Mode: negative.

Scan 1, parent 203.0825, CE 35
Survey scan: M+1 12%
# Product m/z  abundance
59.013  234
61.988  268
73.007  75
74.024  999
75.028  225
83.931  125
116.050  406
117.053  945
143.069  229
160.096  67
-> The ion is C11H11N2O2-. Much of the strong signal is not assigned to this ion. Eluted at 6.5 min.

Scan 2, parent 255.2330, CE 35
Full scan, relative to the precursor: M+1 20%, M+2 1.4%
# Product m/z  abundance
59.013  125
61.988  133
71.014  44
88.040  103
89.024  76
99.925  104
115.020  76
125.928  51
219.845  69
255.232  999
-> Tentative composition C16H31O2-. This scan alone may not settle the call. Eluted at 6.5 min.

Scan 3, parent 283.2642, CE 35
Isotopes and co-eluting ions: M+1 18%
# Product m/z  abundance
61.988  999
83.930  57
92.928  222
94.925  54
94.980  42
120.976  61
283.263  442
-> Tentative composition C18H35O2-. Much of the strong signal is not assigned to this ion. Eluted at 6.5 min.

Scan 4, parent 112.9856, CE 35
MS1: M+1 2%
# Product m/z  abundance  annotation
68.995  999  CF3- (loss of CO2)
-> Tentatively Trifluoroacetic acid, O=C(O)C(F)(F)F or a related isomer (C2HF3O2, [M-H]-). Likely class: Carboxylic acids and derivatives. Eluted at 6.5 min.
Ranked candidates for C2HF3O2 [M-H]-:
- Trifluoroacetic acid, O=C(O)C(F)(F)F: 49%
- other: 51%

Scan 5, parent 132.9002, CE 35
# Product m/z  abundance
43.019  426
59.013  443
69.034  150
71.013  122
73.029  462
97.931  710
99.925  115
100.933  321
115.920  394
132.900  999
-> Not annotated. Eluted at 6.5 min.

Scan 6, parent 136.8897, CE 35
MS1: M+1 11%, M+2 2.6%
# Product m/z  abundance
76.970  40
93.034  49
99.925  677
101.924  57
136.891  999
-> Reads as inorganic or metal-containing ion. Eluted at 6.6 min.

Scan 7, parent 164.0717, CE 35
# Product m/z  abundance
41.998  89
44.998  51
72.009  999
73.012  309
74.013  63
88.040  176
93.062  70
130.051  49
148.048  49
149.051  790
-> By mass alone: 72.009 C2H2NO2-. Eluted at 6.5 min.

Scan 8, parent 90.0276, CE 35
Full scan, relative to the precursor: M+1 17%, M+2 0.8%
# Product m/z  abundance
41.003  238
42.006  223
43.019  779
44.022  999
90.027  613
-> The ion is C3H5O3-. The selected precursor is its M+1 isotope peak. Eluted at 6.5 min.

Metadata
Organism: Homo sapiens
Mass spectrometer: Thermo Orbitrap Fusion Lumos Tribrid
Treatment: CD19 CAR T cell therapy
Clinical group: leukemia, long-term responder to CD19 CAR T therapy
Time: day 28 after CAR T infusion
Material: bone marrow serum
Method: HILIC negative
This injection: sample source: Bone marrow serum
Data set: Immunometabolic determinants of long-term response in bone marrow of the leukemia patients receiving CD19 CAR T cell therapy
